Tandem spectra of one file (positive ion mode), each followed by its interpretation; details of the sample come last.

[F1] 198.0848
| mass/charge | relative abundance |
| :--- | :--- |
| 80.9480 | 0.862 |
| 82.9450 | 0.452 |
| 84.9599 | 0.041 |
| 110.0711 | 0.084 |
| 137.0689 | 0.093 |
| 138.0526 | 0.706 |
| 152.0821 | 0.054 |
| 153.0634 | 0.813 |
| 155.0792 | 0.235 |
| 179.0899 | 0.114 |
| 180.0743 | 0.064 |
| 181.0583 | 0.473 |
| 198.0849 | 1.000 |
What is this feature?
Best structure, with high confidence: Citrulline, NC(=O)NCCCC(N)C(=O)O (C6H13N3O3, [M+Na]+). Likely class: Carboxylic acids and derivatives. tR 19 s.
Structure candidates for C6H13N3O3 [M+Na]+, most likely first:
Citrulline, NC(=O)NCCCC(N)C(=O)O, p=95%
other, p=5%
Annotated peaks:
m/z 198.0849 C6H13N3NaO3+ (precursor)
m/z 181.0583 C6H10N2NaO3+ (loss of NH3)
m/z 180.0743 C6H11N3NaO2+ (loss of H2O)
m/z 155.0792 C5H12N2NaO2+ (loss of HNCO)
m/z 153.0634 C5H10N2NaO2+ (loss of CH3NO)
m/z 138.0526 C5H9NNaO2+ (loss of CH4N2O)
m/z 137.0689 C5H10N2NaO+ (loss of CH3NO2)
m/z 110.0711 C5H8N3+ (loss of CH5NaO3)

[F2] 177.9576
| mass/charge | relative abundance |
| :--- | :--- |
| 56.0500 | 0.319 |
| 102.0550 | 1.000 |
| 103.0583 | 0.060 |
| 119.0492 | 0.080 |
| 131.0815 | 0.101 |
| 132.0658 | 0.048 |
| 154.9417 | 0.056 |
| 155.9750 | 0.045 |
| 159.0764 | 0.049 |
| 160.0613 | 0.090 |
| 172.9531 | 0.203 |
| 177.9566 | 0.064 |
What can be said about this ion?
Formula: undetermined. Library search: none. tR 38 s.

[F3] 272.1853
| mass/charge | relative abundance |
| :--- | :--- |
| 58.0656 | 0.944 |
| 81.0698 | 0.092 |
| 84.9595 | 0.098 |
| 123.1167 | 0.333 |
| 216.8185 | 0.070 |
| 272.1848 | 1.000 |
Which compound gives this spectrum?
Best ion formula, uncertain: C14H26NO4+. tR 135 s.
Structure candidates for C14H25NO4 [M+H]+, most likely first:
CC1(C)CC(OC(=O)CCCC(=O)O)CC(C)(C)N1, p=22%
COC(=O)CCC(=O)OC1CC(C)(C)NC(C)(C)C1, p=11%
CC(CC(=O)OC1CC(C)(C)NC(C)(C)C1)C(=O)O, p=10%
other, p=57%
Annotated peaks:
m/z 272.1848 C14H26NO4+ (precursor)
m/z 123.1167 C9H15+
m/z 81.0698 C6H9+
m/z 58.0656 C3H8N+

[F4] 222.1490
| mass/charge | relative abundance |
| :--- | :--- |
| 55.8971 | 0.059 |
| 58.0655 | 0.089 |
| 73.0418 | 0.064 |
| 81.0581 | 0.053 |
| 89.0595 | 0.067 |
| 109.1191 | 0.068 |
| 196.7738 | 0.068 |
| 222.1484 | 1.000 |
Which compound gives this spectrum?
Best ion formula, uncertain: C13H20NO2+. tR 189 s.

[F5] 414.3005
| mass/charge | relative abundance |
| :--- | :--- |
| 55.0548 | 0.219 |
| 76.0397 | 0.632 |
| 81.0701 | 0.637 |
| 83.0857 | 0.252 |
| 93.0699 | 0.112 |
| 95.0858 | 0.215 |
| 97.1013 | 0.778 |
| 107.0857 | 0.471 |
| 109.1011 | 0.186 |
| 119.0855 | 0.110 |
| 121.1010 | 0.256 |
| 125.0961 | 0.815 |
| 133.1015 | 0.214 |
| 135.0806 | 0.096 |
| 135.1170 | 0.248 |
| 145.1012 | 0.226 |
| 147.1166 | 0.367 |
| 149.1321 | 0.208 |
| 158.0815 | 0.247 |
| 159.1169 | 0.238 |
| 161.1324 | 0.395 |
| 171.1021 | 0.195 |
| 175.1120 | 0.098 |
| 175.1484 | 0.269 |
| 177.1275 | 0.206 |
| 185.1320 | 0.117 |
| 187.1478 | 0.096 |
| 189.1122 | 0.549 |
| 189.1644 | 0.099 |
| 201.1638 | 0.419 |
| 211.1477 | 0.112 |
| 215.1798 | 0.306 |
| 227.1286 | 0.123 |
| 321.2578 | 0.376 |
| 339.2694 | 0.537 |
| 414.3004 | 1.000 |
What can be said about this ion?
Best ion formula, uncertain: C26H40NO3+. tR 272 s.
Annotated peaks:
m/z 414.3004 C26H40NO3+ (precursor)
m/z 339.2694 C24H35O+ (loss of C2H5NO2)
m/z 321.2578 C24H33+ (loss of C2H7NO3)
m/z 215.1798 C16H23+
m/z 211.1477 C16H19+
m/z 201.1638 C15H21+
m/z 189.1644 C14H21+
m/z 187.1478 C14H19+
m/z 185.1320 C14H17+
m/z 177.1275 C12H17O+
m/z 175.1484 C13H19+
m/z 175.1120 C12H15O+
m/z 171.1021 C9H15O3+
m/z 161.1324 C12H17+
m/z 159.1169 C12H15+
m/z 158.0815 C7H12NO3+
m/z 149.1321 C11H17+
m/z 147.1166 C11H15+
m/z 145.1012 C11H13+
m/z 135.1170 C10H15+
m/z 135.0806 C9H11O+
m/z 133.1015 C10H13+
m/z 125.0961 C8H13O+
m/z 121.1010 C9H13+
m/z 119.0855 C9H11+
m/z 109.1011 C8H13+
m/z 107.0857 C8H11+
m/z 97.1013 C7H13+
m/z 95.0858 C7H11+
m/z 93.0699 C7H9+
m/z 83.0857 C6H11+
m/z 81.0701 C6H9+
m/z 76.0397 C2H6NO2+
m/z 55.0548 C4H7+

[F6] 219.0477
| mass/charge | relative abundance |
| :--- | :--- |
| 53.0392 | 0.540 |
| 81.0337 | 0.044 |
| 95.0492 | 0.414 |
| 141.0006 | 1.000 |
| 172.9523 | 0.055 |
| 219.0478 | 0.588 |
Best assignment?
[M+H]+ of C12H10O2S, probably Diphenylsulfone, O=S(=O)(c1ccccc1)c1ccccc1. Likely class: Benzene and substituted derivatives. tR 285 s.
Structure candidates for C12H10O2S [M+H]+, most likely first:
Diphenylsulfone, O=S(=O)(c1ccccc1)c1ccccc1, p=89%
other, p=11%
Annotated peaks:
m/z 219.0478 C12H11O2S+ (precursor)
m/z 141.0006 C6H5O2S+ (loss of C6H6)
m/z 95.0492 C6H7O+
m/z 81.0337 C5H5O+
m/z 53.0392 C4H5+

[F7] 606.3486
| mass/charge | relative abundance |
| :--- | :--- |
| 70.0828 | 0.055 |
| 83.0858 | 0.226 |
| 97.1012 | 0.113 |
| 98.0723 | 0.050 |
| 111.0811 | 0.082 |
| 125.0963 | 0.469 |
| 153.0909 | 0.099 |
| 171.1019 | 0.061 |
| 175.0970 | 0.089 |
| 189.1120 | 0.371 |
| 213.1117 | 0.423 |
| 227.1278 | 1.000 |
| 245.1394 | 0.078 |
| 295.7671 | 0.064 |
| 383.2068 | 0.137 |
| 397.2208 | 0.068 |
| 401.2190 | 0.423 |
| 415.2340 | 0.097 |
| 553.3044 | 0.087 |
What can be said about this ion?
Best ion formula, uncertain: C29H52NO12+. tR 324 s.
Annotated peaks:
m/z 415.2340 C21H35O8+
m/z 397.2208 C21H33O7+
m/z 383.2068 C20H31O7+
m/z 227.1278 C12H19O4+
m/z 213.1117 C11H17O4+
m/z 189.1120 C9H17O4+
m/z 175.0970 C8H15O4+
m/z 171.1019 C9H15O3+
m/z 153.0909 C9H13O2+
m/z 125.0963 C8H13O+
m/z 111.0811 C7H11O+
m/z 97.1012 C7H13+
m/z 83.0858 C6H11+

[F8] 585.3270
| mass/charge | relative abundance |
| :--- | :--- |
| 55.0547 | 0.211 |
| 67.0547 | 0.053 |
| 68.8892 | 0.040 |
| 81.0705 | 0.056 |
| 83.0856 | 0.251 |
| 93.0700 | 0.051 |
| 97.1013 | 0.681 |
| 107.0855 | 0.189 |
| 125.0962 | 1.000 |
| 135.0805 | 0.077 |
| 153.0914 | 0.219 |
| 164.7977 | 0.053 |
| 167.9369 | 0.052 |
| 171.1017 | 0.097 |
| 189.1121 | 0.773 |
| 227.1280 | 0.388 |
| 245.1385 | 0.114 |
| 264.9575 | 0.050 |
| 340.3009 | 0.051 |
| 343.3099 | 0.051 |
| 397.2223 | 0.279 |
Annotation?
Best ion formula, uncertain: C30H49O11+. tR 336 s.
Annotated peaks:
m/z 397.2223 C21H33O7+
m/z 245.1385 C12H21O5+
m/z 227.1280 C12H19O4+
m/z 189.1121 C9H17O4+
m/z 171.1017 C9H15O3+
m/z 153.0914 C9H13O2+
m/z 135.0805 C9H11O+
m/z 125.0962 C8H13O+
m/z 107.0855 C8H11+
m/z 97.1013 C7H13+
m/z 93.0700 C7H9+
m/z 83.0856 C6H11+
m/z 81.0705 C6H9+
m/z 67.0547 C5H7+
m/z 55.0547 C4H7+

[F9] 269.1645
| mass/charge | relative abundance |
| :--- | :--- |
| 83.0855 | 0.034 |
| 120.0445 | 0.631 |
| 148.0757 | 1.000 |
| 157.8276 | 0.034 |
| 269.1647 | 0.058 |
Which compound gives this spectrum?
[M+H]+ of C17H20N2O; probably 1,3-diethyldiphenylurea, CCN(C(=O)N(CC)c1ccccc1)c1ccccc1 or a near isomer. Likely class: Benzene and substituted derivatives. tR 353 s.
Structure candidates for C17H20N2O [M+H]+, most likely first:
1,3-diethyldiphenylurea, CCN(C(=O)N(CC)c1ccccc1)c1ccccc1, p=44%
4-(ethylamino)-N-(4-ethylphenyl)benzamide, CCNc1ccc(C(=O)Nc2ccc(CC)cc2)cc1, p=4%
other, p=52%
Annotated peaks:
m/z 269.1647 C17H21N2O+ (precursor)
m/z 148.0757 C9H10NO+
m/z 120.0445 C7H6NO+

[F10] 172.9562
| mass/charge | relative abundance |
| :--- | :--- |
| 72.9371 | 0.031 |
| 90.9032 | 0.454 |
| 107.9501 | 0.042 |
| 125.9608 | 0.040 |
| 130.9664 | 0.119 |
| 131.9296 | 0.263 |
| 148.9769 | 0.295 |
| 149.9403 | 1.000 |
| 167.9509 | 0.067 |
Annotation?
Reads as inorganic or metal-containing ion. tR 516 s.

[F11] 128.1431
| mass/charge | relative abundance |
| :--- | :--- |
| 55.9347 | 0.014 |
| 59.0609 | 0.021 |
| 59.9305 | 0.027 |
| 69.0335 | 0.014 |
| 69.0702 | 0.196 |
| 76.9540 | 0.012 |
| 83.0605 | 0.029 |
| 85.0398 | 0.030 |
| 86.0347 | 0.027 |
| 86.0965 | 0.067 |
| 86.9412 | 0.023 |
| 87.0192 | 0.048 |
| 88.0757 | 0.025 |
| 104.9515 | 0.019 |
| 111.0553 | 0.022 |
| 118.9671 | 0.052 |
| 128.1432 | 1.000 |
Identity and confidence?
Ion C8H18N+, likely [M+H]+ of C8H17N; structure open. tR 705 s.

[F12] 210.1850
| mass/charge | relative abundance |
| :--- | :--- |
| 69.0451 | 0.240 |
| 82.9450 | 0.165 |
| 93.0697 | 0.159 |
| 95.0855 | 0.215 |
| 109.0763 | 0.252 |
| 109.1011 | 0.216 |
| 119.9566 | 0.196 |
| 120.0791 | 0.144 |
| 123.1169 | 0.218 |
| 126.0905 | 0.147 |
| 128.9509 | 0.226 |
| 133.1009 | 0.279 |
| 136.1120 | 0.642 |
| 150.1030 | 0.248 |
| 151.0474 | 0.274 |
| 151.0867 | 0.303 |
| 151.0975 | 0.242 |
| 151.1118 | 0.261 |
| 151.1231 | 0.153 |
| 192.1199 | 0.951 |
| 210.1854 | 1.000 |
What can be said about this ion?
Best ion formula, uncertain: C13H24NO+. This spectrum alone may not be enough to confirm it. tR 706 s.

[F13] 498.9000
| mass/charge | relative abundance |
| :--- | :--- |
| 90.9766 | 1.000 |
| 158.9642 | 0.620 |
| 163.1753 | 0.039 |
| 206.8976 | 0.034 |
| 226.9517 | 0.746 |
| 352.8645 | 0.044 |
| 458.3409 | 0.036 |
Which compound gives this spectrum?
Probably not a sample metabolite as such: salt cluster ion, C7H3O10F6Na6+. tR 708 s.

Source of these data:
Source: Rattus norvegicus
Acquired on: Q Exactive
Preparation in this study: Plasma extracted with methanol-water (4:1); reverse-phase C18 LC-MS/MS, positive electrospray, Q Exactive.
Material: blood plasma
Light cycle: normal light-dark
Latitude and longitude as deposited: 40.10 N, 102.50 W
Strain: Sprague-Dawley
Time: day 60
Method: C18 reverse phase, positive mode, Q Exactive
Extract: methanol-water (4:1)
Treatment: prebiotic diet
Project: ONR Primary - Rat - plasma
Accession: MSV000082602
